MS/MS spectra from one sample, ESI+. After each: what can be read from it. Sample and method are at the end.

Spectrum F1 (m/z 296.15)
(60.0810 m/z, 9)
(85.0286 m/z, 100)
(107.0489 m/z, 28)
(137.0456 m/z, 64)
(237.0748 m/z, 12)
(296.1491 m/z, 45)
Small ions: 137.0456 C5H5N4O+, 107.0489 C7H7O+, 85.0286 C4H5O2+, 60.0810 C3H10N+. Retention time: 504 s.

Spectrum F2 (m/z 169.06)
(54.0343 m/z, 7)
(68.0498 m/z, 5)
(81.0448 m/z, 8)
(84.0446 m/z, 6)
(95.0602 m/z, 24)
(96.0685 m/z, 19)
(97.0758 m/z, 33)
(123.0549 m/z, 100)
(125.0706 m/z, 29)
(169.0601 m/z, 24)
Small ions: 125.0706 C6H9N2O+, 97.0758 C5H9N2+, 95.0602 C5H7N2+, 84.0446 C4H6NO+, 81.0448 C4H5N2+, 54.0343 C3H4N+. Retention time: 506 s.

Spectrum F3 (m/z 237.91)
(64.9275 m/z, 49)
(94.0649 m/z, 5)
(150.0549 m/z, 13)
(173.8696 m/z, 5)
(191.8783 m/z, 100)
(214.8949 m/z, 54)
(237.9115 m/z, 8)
Reads as inorganic or metal-containing ion. Estimated probability 0.80. Retention time: 511 s.

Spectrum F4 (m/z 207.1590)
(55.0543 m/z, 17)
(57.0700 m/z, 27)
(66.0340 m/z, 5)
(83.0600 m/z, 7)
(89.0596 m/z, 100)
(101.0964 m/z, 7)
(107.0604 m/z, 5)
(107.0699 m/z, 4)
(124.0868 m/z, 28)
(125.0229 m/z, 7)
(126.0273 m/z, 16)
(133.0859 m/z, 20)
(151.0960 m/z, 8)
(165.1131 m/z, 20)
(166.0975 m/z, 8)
Small ions: 165.1131 C8H13N4+, 133.0859 C6H13O3+, 124.0868 C6H10N3+, 107.0604 C6H7N2+, 101.0964 C6H13O+, 89.0596 C4H9O2+, 83.0600 C4H7N2+, 57.0700 C4H9+. Retention time: 512 s.

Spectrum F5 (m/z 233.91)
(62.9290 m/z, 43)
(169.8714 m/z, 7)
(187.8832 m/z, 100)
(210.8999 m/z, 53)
Reads as inorganic or metal-containing ion. Estimated probability 0.80. Retention time: 507 s.

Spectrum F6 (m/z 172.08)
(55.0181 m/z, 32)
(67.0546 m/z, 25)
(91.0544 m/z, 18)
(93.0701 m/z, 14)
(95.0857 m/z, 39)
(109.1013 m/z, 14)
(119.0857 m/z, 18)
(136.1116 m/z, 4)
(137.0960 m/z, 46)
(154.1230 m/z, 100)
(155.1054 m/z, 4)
Ion formula probably C7H11N2O3+. The selected precursor is its M+1 isotope peak. Retention time: 519 s.

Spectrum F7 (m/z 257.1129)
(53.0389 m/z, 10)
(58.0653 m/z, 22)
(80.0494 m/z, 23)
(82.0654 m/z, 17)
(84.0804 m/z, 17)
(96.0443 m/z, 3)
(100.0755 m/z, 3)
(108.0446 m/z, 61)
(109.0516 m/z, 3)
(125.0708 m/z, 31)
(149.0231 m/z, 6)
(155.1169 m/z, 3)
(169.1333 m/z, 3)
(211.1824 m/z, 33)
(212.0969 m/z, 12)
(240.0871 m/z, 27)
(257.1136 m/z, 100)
Small ions: 149.0231 C8H5O3+, 125.0708 C6H9N2O+, 108.0446 C6H6NO+, 84.0804 C5H10N+, 82.0654 C5H8N+, 80.0494 C5H6N+, 58.0653 C3H8N+, 53.0389 C4H5+. Retention time: 515 s.

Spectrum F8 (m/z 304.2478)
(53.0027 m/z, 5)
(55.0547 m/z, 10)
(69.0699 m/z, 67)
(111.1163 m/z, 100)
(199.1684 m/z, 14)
Small ions: 69.0699 C5H9+, 55.0547 C4H7+. Retention time: 502 s.

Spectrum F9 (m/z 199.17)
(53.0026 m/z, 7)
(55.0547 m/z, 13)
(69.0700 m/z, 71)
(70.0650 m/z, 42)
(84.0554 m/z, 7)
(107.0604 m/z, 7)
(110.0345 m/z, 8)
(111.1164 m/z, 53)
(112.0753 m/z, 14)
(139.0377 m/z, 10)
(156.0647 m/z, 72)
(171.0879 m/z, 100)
Small ions: 69.0700 C5H9+, 55.0547 C4H7+. Retention time: 499 s.

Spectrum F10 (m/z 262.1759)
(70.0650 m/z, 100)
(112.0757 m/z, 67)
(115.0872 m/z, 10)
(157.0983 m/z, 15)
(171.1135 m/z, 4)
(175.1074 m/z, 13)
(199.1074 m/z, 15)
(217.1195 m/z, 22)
Small ions: 115.0872 C5H11N2O+, 112.0757 C6H10NO+, 70.0650 C4H8N+. Retention time: 499 s.

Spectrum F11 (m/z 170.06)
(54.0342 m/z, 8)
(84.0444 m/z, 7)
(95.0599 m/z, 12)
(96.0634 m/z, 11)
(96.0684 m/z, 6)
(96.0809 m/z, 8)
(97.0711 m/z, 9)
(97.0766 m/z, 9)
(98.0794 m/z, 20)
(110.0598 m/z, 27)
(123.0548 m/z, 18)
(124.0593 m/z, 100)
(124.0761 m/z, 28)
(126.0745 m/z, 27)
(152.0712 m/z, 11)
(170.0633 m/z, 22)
Small ions: 96.0809 C6H10N+, 54.0342 C3H4N+. Retention time: 514 s.

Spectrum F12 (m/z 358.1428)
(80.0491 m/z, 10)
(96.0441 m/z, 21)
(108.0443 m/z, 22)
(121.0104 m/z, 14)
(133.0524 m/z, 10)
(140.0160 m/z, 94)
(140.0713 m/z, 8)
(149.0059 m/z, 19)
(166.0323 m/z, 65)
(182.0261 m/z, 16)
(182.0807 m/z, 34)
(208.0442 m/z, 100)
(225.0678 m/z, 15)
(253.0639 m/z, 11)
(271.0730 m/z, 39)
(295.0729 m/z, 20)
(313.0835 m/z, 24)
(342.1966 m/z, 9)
Small ions: 108.0443 C6H6NO+, 96.0441 C5H6NO+, 80.0491 C5H6N+. Retention time: 500 s.

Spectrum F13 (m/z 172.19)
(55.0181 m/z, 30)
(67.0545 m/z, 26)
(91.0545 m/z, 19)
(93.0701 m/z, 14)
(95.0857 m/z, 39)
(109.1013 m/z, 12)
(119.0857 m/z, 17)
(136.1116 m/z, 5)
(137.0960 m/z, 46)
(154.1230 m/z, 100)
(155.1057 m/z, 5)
Unassigned. Retention time: 508 s.

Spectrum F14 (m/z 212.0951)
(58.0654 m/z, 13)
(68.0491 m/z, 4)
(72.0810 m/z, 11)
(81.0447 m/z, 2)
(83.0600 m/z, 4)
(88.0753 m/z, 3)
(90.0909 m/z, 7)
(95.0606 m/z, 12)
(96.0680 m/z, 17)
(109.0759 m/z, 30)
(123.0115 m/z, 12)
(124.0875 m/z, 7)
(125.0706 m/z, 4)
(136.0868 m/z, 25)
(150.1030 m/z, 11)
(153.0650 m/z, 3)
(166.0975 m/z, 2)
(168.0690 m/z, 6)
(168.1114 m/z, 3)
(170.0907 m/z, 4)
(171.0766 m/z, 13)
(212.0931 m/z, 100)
Small ions: 150.1030 C8H12N3+, 136.0868 C7H10N3+, 124.0875 C6H10N3+, 109.0759 C6H9N2+, 95.0606 C5H7N2+, 72.0810 C4H10N+, 68.0491 C4H6N+, 58.0654 C3H8N+. Retention time: 502 s.

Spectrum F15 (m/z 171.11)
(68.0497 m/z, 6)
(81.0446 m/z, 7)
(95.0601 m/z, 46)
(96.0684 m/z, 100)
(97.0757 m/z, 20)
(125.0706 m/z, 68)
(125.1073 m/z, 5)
Small ions: 125.0706 C6H9N2O+, 97.0757 C5H9N2+, 95.0601 C5H7N2+. Retention time: 509 s.

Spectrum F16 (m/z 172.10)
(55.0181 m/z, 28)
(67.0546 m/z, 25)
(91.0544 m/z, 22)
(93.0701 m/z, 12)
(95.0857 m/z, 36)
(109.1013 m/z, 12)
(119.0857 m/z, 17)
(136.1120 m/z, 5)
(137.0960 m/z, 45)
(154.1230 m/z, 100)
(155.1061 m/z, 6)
Small ions: 109.1013 C8H13+, 95.0857 C7H11+. Retention time: 510 s.

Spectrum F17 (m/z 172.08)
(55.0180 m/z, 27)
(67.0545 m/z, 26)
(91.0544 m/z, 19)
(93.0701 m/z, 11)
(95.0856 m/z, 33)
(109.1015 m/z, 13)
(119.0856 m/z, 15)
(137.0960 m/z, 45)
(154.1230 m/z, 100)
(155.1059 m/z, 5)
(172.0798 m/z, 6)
Small ions: 109.1015 C8H13+, 95.0856 C7H11+, 93.0701 C7H9+, 67.0545 C5H7+, 55.0180 C3H3O+. Retention time: 504 s.

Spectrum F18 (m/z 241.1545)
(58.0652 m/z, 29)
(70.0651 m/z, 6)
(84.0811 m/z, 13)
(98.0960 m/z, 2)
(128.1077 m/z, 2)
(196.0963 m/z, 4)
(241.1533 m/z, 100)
Small ions: 98.0960 C6H12N+, 84.0811 C5H10N+, 70.0651 C4H8N+, 58.0652 C3H8N+. Retention time: 512 s.

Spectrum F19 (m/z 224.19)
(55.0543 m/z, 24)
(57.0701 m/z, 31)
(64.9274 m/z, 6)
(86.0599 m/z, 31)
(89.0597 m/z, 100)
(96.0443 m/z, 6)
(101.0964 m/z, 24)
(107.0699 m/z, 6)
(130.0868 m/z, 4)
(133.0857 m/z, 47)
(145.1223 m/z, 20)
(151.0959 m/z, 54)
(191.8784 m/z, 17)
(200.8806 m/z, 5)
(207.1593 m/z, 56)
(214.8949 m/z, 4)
Unassigned. Retention time: 507 s.

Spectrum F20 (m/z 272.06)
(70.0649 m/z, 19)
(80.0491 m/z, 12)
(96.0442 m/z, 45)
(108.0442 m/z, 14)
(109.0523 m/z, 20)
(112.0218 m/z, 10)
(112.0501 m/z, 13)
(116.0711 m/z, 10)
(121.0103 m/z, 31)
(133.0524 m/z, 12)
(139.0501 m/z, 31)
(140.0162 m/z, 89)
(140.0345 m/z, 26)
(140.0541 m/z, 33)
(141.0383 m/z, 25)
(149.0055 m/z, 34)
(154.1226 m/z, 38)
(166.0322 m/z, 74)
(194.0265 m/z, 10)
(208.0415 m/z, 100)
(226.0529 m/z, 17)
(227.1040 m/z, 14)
Small ions: 140.0345 C6H6NO3+, 116.0711 C5H10NO2+, 108.0442 C6H6NO+, 96.0442 C5H6NO+, 80.0491 C5H6N+, 70.0649 C4H8N+. Retention time: 510 s.

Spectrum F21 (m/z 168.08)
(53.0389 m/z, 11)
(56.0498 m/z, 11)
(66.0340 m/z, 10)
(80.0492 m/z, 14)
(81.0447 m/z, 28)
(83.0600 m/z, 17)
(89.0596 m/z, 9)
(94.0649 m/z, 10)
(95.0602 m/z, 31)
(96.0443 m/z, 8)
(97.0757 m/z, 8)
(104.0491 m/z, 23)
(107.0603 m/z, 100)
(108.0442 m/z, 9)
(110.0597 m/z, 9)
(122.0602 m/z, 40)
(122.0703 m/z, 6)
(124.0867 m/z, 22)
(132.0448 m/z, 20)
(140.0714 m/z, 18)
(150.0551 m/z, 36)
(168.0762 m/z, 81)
Small ions: 104.0491 C7H6N+, 94.0649 C6H8N+, 89.0596 C4H9O2+, 80.0492 C5H6N+, 66.0340 C4H4N+, 53.0389 C4H5+. Retention time: 510 s.

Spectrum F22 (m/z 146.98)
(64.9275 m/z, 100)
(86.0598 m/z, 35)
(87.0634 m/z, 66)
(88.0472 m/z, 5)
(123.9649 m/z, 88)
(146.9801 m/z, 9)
Reads as inorganic or metal-containing ion. Estimated probability 0.80. Retention time: 519 s.

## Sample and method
Organism: Homo sapiens
Acquired on: Q Exactive
Run details: material: urine; extract: chloroform/methanol/water (1:3:1); clinical group: resistant hypertension patients; smoking: NonSmoker; method: pHILIC, Q Exactive, positive mode MS/MS
Study: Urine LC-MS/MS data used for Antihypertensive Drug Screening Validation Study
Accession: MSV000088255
